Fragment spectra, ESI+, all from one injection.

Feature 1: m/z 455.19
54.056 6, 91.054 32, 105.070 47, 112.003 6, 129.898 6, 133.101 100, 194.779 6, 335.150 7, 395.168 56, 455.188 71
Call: By mass alone: 133.101 C10H13+, 112.003 C4H2NO3+, 105.070 C8H9+, 91.054 C7H7+. Retention 4.8 min.

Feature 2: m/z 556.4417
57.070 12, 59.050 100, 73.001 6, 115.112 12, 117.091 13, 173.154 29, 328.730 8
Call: By mass alone: 115.112 C7H15O+, 59.050 C3H7O+, 57.070 C4H9+. Retention 6.5 min.

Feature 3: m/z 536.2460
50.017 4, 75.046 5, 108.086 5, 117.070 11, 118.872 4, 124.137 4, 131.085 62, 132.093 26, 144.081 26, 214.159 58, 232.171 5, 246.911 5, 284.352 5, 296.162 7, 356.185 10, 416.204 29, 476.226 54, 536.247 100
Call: By mass alone: 144.081 C10H10N+, 131.085 C10H11+, 117.070 C9H9+. Retention 5.3 min.

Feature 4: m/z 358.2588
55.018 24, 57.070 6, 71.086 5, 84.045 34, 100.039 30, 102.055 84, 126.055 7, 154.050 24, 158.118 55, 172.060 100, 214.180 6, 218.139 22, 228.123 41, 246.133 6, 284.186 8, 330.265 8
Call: By mass alone: 158.118 C8H16NO2+, 102.055 C4H8NO2+, 100.039 C4H6NO2+, 84.045 C4H6NO+, 57.070 C4H9+, 55.018 C3H3O+. Retention 6.6 min.

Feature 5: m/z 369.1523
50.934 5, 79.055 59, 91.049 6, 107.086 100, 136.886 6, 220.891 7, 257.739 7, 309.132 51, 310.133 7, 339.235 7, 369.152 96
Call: By mass alone: 107.086 C8H11+, 79.055 C6H7+. Retention 4.4 min.

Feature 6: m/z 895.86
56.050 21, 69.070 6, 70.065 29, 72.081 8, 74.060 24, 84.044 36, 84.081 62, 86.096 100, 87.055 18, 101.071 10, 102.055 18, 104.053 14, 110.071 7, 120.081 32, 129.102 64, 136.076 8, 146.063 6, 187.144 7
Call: By mass alone: 136.076 C8H10NO+, 120.081 C8H10N+, 110.071 C5H8N3+, 102.055 C4H8NO2+, 101.071 C4H9N2O+, 87.055 C3H7N2O+, 86.096 C5H12N+, 84.081 C5H10N+, 84.044 C4H6NO+, 74.060 C3H8NO+, 72.081 C4H10N+, 70.065 C4H8N+, 69.070 C5H9+, 56.050 C3H6N+. Retention 4.0 min.

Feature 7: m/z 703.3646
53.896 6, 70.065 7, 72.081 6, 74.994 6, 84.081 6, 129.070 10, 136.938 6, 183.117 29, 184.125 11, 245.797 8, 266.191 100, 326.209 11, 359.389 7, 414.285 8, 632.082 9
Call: By mass alone: 129.070 C10H9+, 84.081 C5H10N+, 72.081 C4H10N+, 70.065 C4H8N+. Retention 5.7 min.

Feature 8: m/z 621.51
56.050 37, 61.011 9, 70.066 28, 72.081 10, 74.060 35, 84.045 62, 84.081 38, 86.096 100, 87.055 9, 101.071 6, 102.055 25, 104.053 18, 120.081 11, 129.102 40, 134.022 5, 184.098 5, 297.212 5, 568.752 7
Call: By mass alone: 129.102 C6H13N2O+, 120.081 C8H10N+, 102.055 C4H8NO2+, 101.071 C4H9N2O+, 87.055 C3H7N2O+, 86.096 C5H12N+, 84.081 C5H10N+, 84.045 C4H6NO+, 74.060 C3H8NO+, 72.081 C4H10N+, 70.066 C4H8N+, 56.050 C3H6N+. Retention 4.1 min.

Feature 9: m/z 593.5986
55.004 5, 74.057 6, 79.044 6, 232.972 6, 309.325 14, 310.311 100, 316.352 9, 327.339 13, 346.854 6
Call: No confident match or formula. Retention 8.9 min.

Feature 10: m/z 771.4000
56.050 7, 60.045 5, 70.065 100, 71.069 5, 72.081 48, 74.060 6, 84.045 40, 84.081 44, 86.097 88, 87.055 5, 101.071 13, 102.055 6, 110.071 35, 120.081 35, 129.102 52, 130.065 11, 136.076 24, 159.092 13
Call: By mass alone: 159.092 C10H11N2+, 130.065 C9H8N+, 120.081 C8H10N+, 110.071 C5H8N3+, 102.055 C4H8NO2+, 101.071 C4H9N2O+, 87.055 C3H7N2O+, 86.097 C5H12N+, 84.081 C5H10N+, 84.045 C4H6NO+, 74.060 C3H8NO+, 72.081 C4H10N+, 70.065 C4H8N+, 60.045 C2H6NO+, 56.050 C3H6N+. Retention 4.7 min.

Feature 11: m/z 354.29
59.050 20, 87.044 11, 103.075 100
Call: By mass alone: 103.075 C5H11O2+, 87.044 C4H7O2+, 59.050 C3H7O+. Retention 5.6 min.

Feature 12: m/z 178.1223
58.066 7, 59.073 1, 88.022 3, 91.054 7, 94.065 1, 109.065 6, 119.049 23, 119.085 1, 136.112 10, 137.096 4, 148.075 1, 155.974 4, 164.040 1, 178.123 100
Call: By mass alone: 136.112 C9H14N+, 109.065 C7H9O+, 94.065 C6H8N+, 91.054 C7H7+, 58.066 C3H8N+. Retention 4.6 min.

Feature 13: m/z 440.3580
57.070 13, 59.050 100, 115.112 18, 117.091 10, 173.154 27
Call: By mass alone: 173.154 C10H21O2+, 59.050 C3H7O+, 57.070 C4H9+. Retention 5.8 min.

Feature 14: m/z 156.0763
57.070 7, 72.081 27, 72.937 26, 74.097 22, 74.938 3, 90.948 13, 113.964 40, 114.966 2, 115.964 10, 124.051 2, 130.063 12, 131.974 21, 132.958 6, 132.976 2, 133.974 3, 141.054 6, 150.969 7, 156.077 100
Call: By mass alone: 72.081 C4H10N+, 57.070 C4H9+. Retention 3.6 min.

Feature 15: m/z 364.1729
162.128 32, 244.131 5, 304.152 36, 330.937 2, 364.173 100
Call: By mass alone: 162.128 C11H16N+. Retention 4.8 min.

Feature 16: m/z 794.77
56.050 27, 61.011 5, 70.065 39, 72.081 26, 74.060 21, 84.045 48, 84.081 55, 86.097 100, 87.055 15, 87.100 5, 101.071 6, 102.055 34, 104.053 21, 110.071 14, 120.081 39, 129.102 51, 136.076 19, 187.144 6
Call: By mass alone: 136.076 C8H10NO+, 120.081 C8H10N+, 110.071 C5H8N3+, 102.055 C4H8NO2+, 101.071 C4H9N2O+, 87.055 C3H7N2O+, 86.097 C5H12N+, 84.081 C5H10N+, 84.045 C4H6NO+, 74.060 C3H8NO+, 72.081 C4H10N+, 70.065 C4H8N+, 56.050 C3H6N+. Retention 4.8 min.

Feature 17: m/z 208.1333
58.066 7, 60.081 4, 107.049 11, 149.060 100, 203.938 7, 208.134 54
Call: By mass alone: 58.066 C3H8N+. Retention 0.3 min.

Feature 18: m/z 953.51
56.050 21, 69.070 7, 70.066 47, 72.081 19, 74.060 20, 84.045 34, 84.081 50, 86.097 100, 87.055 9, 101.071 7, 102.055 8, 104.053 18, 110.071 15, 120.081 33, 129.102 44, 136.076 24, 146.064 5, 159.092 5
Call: By mass alone: 159.092 C10H11N2+, 136.076 C8H10NO+, 129.102 C6H13N2O+, 120.081 C8H10N+, 110.071 C5H8N3+, 102.055 C4H8NO2+, 101.071 C4H9N2O+, 87.055 C3H7N2O+, 86.097 C5H12N+, 84.081 C5H10N+, 84.045 C4H6NO+, 74.060 C3H8NO+, 72.081 C4H10N+, 70.066 C4H8N+, 69.070 C5H9+, 56.050 C3H6N+. Retention 5.6 min.

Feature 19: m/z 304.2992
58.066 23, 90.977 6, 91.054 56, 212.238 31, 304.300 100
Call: By mass alone: 91.054 C7H7+, 58.066 C3H8N+. Retention 6.0 min.

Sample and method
Mass spectrometer: Q Exactive
Run type: blank
Method: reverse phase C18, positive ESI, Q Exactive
Dataset: ABX 3D Mouse Plates 1-16
Repository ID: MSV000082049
